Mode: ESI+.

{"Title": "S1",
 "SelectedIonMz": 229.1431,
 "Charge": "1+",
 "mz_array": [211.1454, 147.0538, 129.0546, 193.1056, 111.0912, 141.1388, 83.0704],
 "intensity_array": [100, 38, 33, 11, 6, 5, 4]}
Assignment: Ion formula C12H21O4+; adduct and structure open. This scan alone may not settle the call. Much of the strong signal is not assigned to this ion. It comes off at 1.4 min.

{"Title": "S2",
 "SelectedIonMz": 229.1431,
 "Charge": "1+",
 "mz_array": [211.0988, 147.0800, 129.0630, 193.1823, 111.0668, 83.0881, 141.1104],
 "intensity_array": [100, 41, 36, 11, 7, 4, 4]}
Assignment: Tentative composition C12H21O4+. This scan alone may not settle the call. Much of the strong signal is not assigned to this ion. It comes off at 1.5 min.

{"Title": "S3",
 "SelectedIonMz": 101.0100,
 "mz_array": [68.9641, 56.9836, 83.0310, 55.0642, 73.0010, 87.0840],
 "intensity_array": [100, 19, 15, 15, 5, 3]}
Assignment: Reads as inorganic or metal-containing ion. This scan alone may not settle the call. It comes off at 1.6 min.

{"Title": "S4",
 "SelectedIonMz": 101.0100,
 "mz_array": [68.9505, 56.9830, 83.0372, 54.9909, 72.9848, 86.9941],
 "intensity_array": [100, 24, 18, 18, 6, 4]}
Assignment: Reads as inorganic or metal-containing ion. It comes off at 1.6 min.

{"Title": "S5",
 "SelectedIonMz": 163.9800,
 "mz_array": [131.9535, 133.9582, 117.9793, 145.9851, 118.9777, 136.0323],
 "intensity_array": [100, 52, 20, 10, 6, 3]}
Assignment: Reads as inorganic or metal-containing ion. This scan alone may not settle the call. It comes off at 1.4 min.

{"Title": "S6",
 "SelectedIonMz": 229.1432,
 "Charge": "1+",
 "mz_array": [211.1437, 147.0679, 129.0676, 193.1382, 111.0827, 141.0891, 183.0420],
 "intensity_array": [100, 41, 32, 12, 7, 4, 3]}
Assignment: Tentative composition C12H21O4+. This scan alone may not settle the call. Much of the strong signal is not assigned to this ion. It comes off at 1.5 min.

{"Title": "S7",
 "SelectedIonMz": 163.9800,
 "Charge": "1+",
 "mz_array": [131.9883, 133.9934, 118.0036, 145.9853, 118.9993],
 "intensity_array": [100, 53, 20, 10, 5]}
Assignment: Reads as inorganic or metal-containing ion. This scan alone may not settle the call. It comes off at 1.5 min.

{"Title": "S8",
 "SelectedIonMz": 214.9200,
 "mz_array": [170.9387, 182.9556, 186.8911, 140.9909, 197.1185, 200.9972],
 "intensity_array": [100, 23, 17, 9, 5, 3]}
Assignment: Reads as inorganic or metal-containing ion. This scan alone may not settle the call. It comes off at 1.7 min.

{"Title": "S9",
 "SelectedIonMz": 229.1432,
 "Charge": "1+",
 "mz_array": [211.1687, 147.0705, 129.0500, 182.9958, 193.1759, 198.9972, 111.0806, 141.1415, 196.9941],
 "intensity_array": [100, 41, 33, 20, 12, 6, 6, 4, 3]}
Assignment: Ion formula C12H21O4+; adduct and structure open. This scan alone may not settle the call. Much of the strong signal is not assigned to this ion. It comes off at 1.5 min.

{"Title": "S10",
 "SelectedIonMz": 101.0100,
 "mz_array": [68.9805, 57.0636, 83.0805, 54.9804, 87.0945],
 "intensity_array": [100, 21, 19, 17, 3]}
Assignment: Reads as inorganic or metal-containing ion. It comes off at 1.6 min.

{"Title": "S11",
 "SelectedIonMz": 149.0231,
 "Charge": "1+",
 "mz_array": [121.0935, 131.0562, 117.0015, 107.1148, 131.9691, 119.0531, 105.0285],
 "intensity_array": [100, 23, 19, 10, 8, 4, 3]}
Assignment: Tentative composition C8H5O3+. This scan alone may not settle the call. Much of the strong signal is not assigned to this ion. It comes off at 1.5 min.

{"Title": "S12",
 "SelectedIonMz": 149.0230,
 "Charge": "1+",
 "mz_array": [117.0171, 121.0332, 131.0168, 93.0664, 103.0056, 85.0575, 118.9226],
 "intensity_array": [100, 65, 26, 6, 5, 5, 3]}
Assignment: Tentative composition C8H5O3+. This scan alone may not settle the call. Much of the strong signal is not assigned to this ion. It comes off at 1.5 min.

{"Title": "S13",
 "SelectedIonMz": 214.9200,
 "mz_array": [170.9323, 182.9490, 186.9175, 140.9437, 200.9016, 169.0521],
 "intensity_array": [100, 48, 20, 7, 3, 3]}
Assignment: Reads as inorganic or metal-containing ion. This scan alone may not settle the call. It comes off at 1.6 min.

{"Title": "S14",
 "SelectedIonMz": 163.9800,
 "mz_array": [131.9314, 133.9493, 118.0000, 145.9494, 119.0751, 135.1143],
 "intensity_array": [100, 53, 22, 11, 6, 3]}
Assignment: Reads as inorganic or metal-containing ion. This scan alone may not settle the call. It comes off at 1.4 min.

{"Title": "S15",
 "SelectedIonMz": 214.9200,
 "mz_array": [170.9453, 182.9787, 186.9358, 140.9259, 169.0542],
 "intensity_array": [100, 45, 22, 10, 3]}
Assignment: Reads as inorganic or metal-containing ion. This scan alone may not settle the call. It comes off at 1.6 min.

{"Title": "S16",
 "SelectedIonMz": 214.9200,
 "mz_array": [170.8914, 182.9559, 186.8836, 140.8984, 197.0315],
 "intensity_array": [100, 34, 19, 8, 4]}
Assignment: Reads as inorganic or metal-containing ion. This scan alone may not settle the call. It comes off at 1.6 min.

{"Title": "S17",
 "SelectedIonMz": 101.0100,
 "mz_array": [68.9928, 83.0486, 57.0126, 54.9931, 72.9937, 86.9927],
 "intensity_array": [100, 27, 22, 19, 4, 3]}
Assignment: Reads as inorganic or metal-containing ion. This scan alone may not settle the call. It comes off at 1.5 min.

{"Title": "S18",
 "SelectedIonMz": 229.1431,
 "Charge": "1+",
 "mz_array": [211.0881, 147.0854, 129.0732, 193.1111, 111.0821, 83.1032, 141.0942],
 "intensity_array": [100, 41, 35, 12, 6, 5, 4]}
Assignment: Tentative composition C12H21O4+. This scan alone may not settle the call. Much of the strong signal is not assigned to this ion. It comes off at 1.4 min.

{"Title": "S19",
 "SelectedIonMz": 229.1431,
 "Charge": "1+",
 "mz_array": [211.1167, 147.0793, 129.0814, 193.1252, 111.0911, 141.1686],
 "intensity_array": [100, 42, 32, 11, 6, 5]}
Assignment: Tentative composition C12H21O4+. This scan alone may not settle the call. Much of the strong signal is not assigned to this ion. It comes off at 1.5 min.

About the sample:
Sample origin: Homo sapiens
Mass spectrometer: LTQ Orbitrap Velos (Thermo Scientific)
Material: maternal plasma
Data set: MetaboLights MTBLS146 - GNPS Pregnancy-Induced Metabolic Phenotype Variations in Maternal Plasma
